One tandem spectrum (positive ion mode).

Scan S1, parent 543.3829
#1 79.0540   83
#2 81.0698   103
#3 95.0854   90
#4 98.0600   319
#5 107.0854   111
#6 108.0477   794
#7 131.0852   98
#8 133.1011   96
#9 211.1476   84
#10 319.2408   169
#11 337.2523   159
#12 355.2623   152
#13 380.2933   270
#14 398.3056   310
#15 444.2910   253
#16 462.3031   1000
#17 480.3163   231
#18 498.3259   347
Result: C29H55N2O5S+; most likely C29H51NO5S as [M+NH4]+. No structure assigned. Likely class: Steroids and steroid derivatives. A better scan would help confirm this. It comes off at 298 s.
Peaks:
- m/z 498.3259 C27H48NO5S+ loss of C2H7N
- m/z 462.3031 C27H44NO3S+ loss of C2H11NO2
- m/z 398.3056 C26H40NO2+
- m/z 380.2933 C26H38NO+
- m/z 337.2523 C16H37N2O3S+
- m/z 319.2408 C16H35N2O2S+
- m/z 211.1476 C16H19+
- m/z 133.1011 C10H13+
- m/z 131.0852 C10H11+
- m/z 108.0477 C3H10NOS+
- m/z 107.0854 C8H11+
- m/z 98.0600 C5H8NO+
- m/z 95.0854 C7H11+
- m/z 81.0698 C6H9+
- m/z 79.0540 C6H7+

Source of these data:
Organism or sample type: Mus musculus
Mass spectrometer: Q Exactive
Material: feces
Genotype: Baat knockout
Extract: 70% methanol
Dataset: BAAT knockout mouse metabolome
